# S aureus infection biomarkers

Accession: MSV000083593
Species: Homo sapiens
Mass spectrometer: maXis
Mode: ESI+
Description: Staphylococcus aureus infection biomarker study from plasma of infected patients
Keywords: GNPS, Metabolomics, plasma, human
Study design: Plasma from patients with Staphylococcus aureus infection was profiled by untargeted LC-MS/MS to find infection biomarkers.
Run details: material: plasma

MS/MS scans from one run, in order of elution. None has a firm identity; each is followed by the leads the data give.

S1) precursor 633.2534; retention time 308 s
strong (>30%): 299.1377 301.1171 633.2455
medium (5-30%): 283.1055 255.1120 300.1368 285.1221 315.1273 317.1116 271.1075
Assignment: Best ion formula, uncertain: C33H37N4O9+. This spectrum alone may not be enough to confirm it. (p = 0.57).
Peak assignments: 633.2455 = C33H37N4O9+ (precursor); 317.1116 = C16H17N2O5+; 315.1273 = C12H19N4O6+; 301.1171 = C16H17N2O4+; 300.1368 = C21H18NO+; 299.1377 = C17H19N2O3+; 285.1221 = C16H17N2O3+; 283.1055 = C16H15N2O3+; 271.1075 = C15H15N2O3+; 255.1120 = C15H15N2O2+

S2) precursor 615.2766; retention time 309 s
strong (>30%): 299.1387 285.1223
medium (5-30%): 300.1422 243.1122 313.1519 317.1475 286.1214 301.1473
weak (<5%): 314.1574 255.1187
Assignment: Best ion formula, uncertain: C34H39N4O7+. (p = 0.62).
Peak assignments: 317.1475 = C17H21N2O4+; 313.1519 = C18H21N2O3+; 299.1387 = C17H19N2O3+; 286.1214 = C20H16NO+; 285.1223 = C16H17N2O3+; 255.1187 = C8H19N2O7+; 243.1122 = C14H15N2O2+

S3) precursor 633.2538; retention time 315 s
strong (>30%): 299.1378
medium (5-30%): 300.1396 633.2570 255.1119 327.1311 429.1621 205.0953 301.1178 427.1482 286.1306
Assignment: Best ion formula, uncertain: C33H37N4O9+. (p = 0.66).
Peak assignments: 633.2570 = C33H37N4O9+ (precursor); 427.1482 = C22H23N2O7+; 327.1311 = C18H19N2O4+; 301.1178 = C16H17N2O4+; 299.1378 = C17H19N2O3+; 255.1119 = C15H15N2O2+; 205.0953 = C11H13N2O2+

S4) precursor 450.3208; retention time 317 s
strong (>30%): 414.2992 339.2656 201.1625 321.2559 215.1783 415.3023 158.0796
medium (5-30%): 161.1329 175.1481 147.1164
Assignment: Likely Glycoursodeoxycholic acid, CC(CCC(=O)NCC(=O)O)C1CCC2C3C(O)CC4CC(O)CCC4(C)C3CCC12C (C26H43NO5, [M+H]+). (p = 0.83).
Peak assignments: 414.2992 = C26H40NO3+ loss of 2 H2O; 339.2656 = C24H35O+; 321.2559 = C24H33+; 215.1783 = C16H23+; 201.1625 = C15H21+; 175.1481 = C13H19+; 158.0796 = C7H12NO3+ (piece *C(C)CCC(=O)NCC(=O)O); 147.1164 = C11H15+
Structure candidates for C26H43NO5 [M+H]+, most likely first: Glycoursodeoxycholic acid, CC(CCC(=O)NCC(=O)O)C1CCC2C3C(O)CC4CC(O)CCC4(C)C3CCC12C 0.83; glycodeoxycholic acid, CC(CCC(=O)NCC(=O)O)C1CCC2C3CCC4CC(O)CCC4(C)C3CC(O)C12C 0.03; something else 0.14

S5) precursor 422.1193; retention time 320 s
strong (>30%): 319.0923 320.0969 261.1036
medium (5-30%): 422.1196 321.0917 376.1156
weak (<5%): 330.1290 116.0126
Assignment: Candidate ion formulas, none certain: C19H24N3O4S2+ (97% of fragment height). Top candidate: [M+H]+ of C19H23N3O4S2. Under C19H24N3O4S2+: fragment formulas: 376.1156 C18H22N3O2S2+, 319.0923 C16H19N2OS2+, 261.1036 C14H17N2OS+. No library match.

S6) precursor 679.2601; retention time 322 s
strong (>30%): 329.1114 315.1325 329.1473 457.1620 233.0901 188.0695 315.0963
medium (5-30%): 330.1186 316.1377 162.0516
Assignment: No formula scored well. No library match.

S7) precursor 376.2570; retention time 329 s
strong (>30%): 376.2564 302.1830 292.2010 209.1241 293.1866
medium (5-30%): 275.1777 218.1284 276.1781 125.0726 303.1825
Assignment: Best ion formula, uncertain: C21H34N3O3+. A better scan would help confirm this.

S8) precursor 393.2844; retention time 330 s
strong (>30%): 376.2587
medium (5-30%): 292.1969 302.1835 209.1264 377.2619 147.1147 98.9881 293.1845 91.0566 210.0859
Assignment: Tentatively CC(C)(C)C(=O)Nc1cc(NC(=O)C(C)(C)C)cc(NC(=O)C(C)(C)C)c1 (C21H33N3O3, [M+NH4]+). (p = 0.65).
Peak assignments: 376.2587 = C21H34N3O3+ loss of NH3; 293.1845 = C16H25N2O3+; 210.0859 = C9H12N3O3+; 209.1264 = C11H17N2O2+
Structure candidates for C21H33N3O3 [M+NH4]+, most likely first: CC(C)(C)C(=O)Nc1cc(NC(=O)C(C)(C)C)cc(NC(=O)C(C)(C)C)c1 0.65; N-[3,5-bis(2-methylbutanoylamino)phenyl]-2-methylbutanamide, CCC(C)C(=O)Nc1cc(NC(=O)C(C)CC)cc(NC(=O)C(C)CC)c1 0.05; something else 0.30

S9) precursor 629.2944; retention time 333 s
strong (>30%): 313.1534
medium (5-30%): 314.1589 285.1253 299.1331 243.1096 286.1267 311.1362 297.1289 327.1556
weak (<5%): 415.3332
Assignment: Best ion formula, uncertain: C35H41N4O7+. (p = 0.69).
Peak assignments: 313.1534 = C18H21N2O3+; 311.1362 = C18H19N2O3+; 299.1331 = C12H19N4O5+; 285.1253 = C21H17O+

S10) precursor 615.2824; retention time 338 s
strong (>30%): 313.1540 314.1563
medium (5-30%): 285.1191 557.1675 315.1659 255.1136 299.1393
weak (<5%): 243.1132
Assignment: Best ion formula, uncertain: C34H39N4O7+. (p = 0.61).
Peak assignments: 315.1659 = C13H23N4O5+; 313.1540 = C18H21N2O3+; 299.1393 = C17H19N2O3+; 285.1191 = C11H17N4O5+; 243.1132 = C14H15N2O2+

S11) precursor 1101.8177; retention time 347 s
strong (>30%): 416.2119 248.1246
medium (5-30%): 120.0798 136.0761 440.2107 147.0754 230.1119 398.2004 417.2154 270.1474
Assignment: Fragments with one fitting formula: 147.0754 C5H11N2O3+, 136.0761 C8H10NO+, 120.0798 C8H10N+. No formula scored well. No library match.

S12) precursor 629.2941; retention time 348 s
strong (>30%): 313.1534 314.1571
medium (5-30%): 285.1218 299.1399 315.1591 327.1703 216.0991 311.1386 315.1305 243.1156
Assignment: Best ion formula, uncertain: C35H41N4O7+. (p = 0.69).
Peak assignments: 327.1703 = C19H23N2O3+; 313.1534 = C18H21N2O3+; 311.1386 = C18H19N2O3+; 285.1218 = C16H17N2O3+; 243.1156 = C19H15+

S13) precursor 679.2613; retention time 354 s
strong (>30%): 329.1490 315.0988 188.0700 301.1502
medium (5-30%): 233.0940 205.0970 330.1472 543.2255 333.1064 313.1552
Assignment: No formula scored well. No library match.

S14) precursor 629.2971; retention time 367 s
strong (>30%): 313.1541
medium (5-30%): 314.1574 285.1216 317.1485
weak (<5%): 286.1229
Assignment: Best ion formula, uncertain: C35H41N4O7+. (p = 0.69).
Peak assignments: 317.1485 = C17H21N2O4+; 313.1541 = C18H21N2O3+; 285.1216 = C16H17N2O3+

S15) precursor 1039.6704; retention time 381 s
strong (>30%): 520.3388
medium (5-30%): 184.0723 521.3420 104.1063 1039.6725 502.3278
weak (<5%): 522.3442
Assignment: Best ion formula, uncertain: C52H101N2O14P2+. Much of the strong signal is not assigned to this ion.
